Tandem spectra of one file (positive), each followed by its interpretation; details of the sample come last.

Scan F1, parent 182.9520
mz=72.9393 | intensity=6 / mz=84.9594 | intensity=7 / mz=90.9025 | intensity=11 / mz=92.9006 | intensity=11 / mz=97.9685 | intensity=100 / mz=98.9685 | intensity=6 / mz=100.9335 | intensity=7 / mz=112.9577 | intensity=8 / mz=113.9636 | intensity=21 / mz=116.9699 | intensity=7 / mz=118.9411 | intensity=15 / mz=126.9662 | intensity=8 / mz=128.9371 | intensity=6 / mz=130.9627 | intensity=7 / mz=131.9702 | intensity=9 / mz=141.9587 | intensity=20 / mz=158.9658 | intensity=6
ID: Likely inorganic or metal-containing ion. Confidence 0.80. It comes off at 1.3 min.

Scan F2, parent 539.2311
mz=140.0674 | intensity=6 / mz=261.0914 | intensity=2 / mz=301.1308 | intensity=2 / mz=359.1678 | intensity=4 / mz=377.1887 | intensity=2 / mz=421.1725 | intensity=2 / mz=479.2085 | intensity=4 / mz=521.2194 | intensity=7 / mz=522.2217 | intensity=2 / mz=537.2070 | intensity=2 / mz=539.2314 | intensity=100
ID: Neutral losses: H2O to 521.2194, C2H4O2 to 479.2085, C6H12O6 to 359.1678. It comes off at 2.3 min.

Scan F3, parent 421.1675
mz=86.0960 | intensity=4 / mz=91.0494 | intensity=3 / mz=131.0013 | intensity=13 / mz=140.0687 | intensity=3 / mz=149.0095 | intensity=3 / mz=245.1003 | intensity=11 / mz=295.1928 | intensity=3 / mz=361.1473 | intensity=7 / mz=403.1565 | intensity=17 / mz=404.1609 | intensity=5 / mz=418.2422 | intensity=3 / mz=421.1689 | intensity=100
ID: Neutral losses: H2O to 403.1565, C2H4O2 to 361.1473. Fragments with one fitting formula: 86.0960 C5H12N+. Commonly read as 86.0960 (leucine or isoleucine immonium), though other structures fit. Formula candidates: C20H23F2N4O4+ 0.39. It comes off at 2.3 min.
